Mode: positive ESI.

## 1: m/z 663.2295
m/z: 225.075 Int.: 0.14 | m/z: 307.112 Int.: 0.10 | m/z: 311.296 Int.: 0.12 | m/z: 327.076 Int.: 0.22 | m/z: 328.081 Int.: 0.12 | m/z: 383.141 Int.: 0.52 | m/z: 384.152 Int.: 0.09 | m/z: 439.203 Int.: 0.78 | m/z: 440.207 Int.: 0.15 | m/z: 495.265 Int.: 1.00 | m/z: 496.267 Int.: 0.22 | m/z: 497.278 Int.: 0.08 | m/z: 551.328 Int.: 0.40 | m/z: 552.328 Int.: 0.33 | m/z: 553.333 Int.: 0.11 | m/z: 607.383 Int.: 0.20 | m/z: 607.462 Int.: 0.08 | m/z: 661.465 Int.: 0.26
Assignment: Unknown. tR 511 s.

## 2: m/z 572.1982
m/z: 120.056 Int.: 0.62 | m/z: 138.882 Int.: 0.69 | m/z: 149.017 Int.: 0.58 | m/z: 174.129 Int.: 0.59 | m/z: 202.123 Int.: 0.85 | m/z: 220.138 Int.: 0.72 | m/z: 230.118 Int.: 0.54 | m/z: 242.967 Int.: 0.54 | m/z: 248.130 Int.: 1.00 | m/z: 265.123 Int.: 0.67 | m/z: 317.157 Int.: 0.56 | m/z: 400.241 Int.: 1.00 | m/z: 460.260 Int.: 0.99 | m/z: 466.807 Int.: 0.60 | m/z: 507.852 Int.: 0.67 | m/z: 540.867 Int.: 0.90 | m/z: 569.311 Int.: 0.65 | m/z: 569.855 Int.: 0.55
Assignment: Ion formula probably C25H34NO14+. This scan alone may not settle the call. Some main peaks are unassigned, so the spectrum may be mixed. tR 490 s.

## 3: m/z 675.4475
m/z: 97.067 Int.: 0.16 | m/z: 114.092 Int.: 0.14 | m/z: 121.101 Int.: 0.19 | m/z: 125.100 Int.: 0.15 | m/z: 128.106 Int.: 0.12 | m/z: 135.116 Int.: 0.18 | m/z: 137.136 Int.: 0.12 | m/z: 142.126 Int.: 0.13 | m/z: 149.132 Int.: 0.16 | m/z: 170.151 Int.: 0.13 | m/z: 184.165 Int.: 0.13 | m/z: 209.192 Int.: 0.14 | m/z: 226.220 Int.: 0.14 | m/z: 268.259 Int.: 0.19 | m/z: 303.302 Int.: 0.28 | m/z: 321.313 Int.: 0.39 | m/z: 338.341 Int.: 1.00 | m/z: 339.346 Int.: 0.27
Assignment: Low-mass fragments fit 97.067 C6H9O+. tR 497 s.

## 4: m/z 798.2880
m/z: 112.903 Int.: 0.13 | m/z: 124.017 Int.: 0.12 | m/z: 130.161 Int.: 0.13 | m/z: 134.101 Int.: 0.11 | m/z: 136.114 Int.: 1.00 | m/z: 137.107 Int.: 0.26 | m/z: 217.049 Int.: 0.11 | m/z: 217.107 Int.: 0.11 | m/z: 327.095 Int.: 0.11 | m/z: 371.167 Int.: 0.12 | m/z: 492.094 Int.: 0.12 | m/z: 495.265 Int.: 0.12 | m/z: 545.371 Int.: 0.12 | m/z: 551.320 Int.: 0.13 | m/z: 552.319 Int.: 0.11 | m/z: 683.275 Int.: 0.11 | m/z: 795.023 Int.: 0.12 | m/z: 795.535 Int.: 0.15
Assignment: Low-mass fragments fit 136.114 C9H14N+, 130.161 C8H20N+. tR 516 s.

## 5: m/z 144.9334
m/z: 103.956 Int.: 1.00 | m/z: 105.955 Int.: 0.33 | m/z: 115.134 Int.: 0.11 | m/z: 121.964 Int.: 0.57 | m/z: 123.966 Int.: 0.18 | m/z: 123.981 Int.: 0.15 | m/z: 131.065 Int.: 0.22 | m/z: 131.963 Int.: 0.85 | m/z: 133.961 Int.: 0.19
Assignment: Reads as inorganic or metal-containing ion. Estimated probability 0.80. tR 524 s.

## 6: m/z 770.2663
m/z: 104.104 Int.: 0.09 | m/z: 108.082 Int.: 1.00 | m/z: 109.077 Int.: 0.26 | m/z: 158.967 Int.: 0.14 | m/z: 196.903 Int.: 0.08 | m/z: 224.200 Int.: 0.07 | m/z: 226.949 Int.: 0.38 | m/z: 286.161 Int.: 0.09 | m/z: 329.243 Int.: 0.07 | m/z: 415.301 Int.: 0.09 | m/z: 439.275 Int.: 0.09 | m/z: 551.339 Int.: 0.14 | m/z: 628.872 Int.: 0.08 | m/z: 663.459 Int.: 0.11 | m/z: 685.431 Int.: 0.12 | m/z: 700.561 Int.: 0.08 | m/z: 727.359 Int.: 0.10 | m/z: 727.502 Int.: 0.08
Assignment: Low-mass fragments fit 109.077 C6H9N2+, 108.082 C7H10N+. tR 521 s.

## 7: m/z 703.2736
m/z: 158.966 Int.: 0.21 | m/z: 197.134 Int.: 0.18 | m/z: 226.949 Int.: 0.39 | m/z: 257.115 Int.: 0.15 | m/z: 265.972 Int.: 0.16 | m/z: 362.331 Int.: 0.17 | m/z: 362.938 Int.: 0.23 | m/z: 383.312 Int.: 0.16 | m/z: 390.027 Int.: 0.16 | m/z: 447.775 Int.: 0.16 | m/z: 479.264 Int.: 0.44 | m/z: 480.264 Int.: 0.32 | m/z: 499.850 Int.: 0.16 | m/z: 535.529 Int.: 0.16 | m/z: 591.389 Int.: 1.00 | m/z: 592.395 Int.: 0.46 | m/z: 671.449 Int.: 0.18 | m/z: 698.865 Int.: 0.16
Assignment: No annotation. tR 496 s.

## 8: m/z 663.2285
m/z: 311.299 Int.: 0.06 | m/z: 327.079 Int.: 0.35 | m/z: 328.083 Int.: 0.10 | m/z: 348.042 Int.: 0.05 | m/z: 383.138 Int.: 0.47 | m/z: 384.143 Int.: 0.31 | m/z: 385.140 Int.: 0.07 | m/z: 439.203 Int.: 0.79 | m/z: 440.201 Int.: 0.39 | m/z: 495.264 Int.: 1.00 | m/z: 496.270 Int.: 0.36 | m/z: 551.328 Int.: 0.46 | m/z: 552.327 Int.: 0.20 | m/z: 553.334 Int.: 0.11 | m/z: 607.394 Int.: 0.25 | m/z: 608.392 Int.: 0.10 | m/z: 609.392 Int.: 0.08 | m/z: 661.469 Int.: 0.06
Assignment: Unknown. tR 514 s.

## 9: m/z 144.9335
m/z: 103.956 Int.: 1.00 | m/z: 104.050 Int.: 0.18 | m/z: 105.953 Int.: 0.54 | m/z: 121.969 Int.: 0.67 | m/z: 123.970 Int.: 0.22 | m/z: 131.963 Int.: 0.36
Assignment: Reads as inorganic or metal-containing ion. Estimated probability 0.80. tR 505 s.

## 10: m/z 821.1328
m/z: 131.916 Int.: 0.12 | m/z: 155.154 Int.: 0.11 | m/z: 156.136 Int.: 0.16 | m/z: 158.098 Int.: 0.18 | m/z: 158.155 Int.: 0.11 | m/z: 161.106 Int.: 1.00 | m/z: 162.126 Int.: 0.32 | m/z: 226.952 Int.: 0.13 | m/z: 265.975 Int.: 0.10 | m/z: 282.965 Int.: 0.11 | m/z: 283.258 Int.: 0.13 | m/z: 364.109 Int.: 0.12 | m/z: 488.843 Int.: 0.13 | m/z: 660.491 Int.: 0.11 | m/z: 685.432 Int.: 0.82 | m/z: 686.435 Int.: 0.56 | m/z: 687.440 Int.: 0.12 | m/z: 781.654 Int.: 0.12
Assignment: Low-mass fragments fit 155.154 C9H19N2+. tR 518 s.

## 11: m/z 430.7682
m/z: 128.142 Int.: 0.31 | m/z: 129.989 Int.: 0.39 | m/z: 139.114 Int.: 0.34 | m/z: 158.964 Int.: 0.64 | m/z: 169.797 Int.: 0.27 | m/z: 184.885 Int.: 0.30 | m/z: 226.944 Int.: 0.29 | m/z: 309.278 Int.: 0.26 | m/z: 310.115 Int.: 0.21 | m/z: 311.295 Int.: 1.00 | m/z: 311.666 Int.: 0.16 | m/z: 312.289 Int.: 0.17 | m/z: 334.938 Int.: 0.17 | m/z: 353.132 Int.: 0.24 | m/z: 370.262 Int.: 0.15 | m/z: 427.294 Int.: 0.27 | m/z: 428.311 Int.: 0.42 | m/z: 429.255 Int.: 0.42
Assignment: Low-mass fragments fit 139.114 C9H15O+, 128.142 C8H18N+. tR 524 s.

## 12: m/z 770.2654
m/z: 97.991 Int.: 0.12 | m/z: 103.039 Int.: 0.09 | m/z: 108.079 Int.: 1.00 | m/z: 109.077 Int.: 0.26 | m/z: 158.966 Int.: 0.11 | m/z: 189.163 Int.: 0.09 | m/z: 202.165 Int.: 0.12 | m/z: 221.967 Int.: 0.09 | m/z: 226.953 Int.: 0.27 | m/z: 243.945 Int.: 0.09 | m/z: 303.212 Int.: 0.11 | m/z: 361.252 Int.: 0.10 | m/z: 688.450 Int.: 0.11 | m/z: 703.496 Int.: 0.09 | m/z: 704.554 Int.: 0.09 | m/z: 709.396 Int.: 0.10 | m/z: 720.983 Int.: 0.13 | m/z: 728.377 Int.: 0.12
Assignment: Low-mass fragments fit 109.077 C6H9N2+, 103.039 C4H7O3+. tR 523 s.

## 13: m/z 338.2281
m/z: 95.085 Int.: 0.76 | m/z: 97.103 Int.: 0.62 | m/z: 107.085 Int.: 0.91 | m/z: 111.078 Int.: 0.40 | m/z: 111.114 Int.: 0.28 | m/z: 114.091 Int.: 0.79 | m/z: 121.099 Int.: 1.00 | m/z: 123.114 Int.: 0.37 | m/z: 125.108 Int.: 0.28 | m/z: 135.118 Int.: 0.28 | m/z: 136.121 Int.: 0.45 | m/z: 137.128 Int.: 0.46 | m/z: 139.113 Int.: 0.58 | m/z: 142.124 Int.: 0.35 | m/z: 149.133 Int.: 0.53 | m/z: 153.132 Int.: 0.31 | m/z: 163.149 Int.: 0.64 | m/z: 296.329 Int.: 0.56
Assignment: Low-mass fragments fit 163.149 C12H19+, 135.118 C10H15+, 97.103 C7H13+. tR 498 s.

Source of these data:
Instrument: maXis
Method: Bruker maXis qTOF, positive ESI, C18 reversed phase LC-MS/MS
Run type: standard
Material: natural product library compound MLS000697724
Data set: NIH Natural Products Library
